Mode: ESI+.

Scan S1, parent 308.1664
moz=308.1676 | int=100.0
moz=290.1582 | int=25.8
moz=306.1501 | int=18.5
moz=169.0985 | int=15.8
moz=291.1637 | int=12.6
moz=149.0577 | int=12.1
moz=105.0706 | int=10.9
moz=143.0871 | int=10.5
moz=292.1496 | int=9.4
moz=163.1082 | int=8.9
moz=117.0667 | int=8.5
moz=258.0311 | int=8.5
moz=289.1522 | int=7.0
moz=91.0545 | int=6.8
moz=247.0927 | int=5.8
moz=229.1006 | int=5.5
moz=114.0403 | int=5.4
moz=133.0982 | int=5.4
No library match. No formula scored well. Fragments with one fitting formula: 105.0706 C8H9+, 91.0545 C7H7+. Commonly read as 91.0545 (benzyl or tropylium), though other structures fit. RT = 166 s

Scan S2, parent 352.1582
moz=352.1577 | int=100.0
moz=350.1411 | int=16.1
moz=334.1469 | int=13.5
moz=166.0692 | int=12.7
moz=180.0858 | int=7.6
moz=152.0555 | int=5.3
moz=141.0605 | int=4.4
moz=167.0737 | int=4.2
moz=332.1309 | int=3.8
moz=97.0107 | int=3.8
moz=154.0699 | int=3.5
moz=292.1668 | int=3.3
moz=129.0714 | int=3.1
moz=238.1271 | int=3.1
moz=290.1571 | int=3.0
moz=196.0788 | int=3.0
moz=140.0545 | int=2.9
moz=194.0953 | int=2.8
Assigned ions: 334.1469 C18H24NO3S+, 166.0692 C9H12NS+, 97.0107 C5H5S+. Best ion formula, uncertain: C18H26NO4S+. Confidence 0.63. RT = 167 s.
Ranked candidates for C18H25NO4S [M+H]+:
Estradiol sulfamate, CC12CCC3c4ccc(OS(N)(=O)=O)cc4CCC3C1CCC2O: 24%
none of these: 76%

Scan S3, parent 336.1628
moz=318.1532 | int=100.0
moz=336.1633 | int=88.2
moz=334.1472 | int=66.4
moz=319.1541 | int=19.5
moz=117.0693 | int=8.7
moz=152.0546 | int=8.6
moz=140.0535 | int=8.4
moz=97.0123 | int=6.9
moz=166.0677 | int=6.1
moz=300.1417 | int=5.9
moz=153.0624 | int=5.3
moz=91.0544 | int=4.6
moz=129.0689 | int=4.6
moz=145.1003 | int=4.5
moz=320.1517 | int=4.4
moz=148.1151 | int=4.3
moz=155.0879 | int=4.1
Ion C18H26NO3S+, likely [M+H]+ of C18H25NO3S; structure open. A better scan would help confirm this. Confidence 0.73. RT = 166 s.
Ranked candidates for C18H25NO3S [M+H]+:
O=C1NC(C(=O)O)CCCCCCc2cccc(c2)CC1CS: 10%
O=C1NC(C(=O)O)CCCCCCc2ccccc2CC1CS: 3%
none of these: 87%

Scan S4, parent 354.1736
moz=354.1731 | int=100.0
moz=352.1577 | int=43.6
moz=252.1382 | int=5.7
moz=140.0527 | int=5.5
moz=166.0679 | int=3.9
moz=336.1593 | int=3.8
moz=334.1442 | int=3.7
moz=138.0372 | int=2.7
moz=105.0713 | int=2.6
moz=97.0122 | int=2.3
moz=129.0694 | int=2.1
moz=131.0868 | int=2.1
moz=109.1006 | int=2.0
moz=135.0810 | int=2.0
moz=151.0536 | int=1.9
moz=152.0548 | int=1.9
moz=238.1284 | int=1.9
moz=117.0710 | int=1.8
Best ion formula, uncertain: C18H28NO4S+. A better scan would help confirm this. RT = 164 s

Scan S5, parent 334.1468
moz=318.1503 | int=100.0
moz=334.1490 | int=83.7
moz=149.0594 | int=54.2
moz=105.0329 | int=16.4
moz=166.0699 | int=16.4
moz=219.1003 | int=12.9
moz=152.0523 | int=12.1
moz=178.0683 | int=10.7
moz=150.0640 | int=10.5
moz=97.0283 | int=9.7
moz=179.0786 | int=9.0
Assigned ions: 149.0594 C9H9O2+, 105.0329 C7H5O+. Best ion formula, uncertain: C18H24NO3S+. RT = 160 s

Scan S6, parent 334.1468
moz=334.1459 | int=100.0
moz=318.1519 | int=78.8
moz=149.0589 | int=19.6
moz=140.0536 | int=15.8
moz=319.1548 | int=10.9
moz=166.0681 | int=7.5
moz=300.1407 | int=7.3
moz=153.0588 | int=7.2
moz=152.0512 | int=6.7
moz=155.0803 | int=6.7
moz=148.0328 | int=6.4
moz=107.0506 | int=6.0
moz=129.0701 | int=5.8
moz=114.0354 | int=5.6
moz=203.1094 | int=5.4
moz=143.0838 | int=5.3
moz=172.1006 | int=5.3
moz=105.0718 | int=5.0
Fragment formulas: 149.0589 C9H9O2+, 140.0536 C7H10NS+. Best ion formula, uncertain: C18H24NO3S+. RT = 163 s

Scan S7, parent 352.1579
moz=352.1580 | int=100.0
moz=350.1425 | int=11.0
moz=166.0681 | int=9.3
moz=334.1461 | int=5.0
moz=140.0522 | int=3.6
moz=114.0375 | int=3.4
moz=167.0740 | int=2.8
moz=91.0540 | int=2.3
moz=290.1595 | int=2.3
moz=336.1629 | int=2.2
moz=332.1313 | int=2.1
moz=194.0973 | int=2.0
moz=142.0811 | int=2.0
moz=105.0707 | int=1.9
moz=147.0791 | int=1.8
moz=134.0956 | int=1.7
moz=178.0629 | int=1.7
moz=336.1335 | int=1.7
Fragment formulas: 334.1461 C18H24NO3S+, 166.0681 C9H12NS+. Best ion formula, uncertain: C18H26NO4S+. Confidence 0.69. RT = 166 s.
Ranked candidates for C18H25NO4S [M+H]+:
Estradiol sulfamate, CC12CCC3c4ccc(OS(N)(=O)=O)cc4CCC3C1CCC2O: 28%
none of these: 72%

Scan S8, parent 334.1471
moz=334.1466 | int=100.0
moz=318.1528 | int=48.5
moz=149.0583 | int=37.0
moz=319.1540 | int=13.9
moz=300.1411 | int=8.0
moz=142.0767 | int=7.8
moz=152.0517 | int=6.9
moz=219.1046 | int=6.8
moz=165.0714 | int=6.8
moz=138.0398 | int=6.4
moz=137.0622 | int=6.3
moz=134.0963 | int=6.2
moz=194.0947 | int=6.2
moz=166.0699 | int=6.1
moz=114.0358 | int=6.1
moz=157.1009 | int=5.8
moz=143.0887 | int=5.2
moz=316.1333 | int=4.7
Best ion formula, uncertain: C18H24NO3S+. RT = 162 s

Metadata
Species: Cyanobacteria
Acquired on: maXis
Title: Cyanobacteria Plate 32 33 34
Keywords: cyanobacterial extracts
Accession: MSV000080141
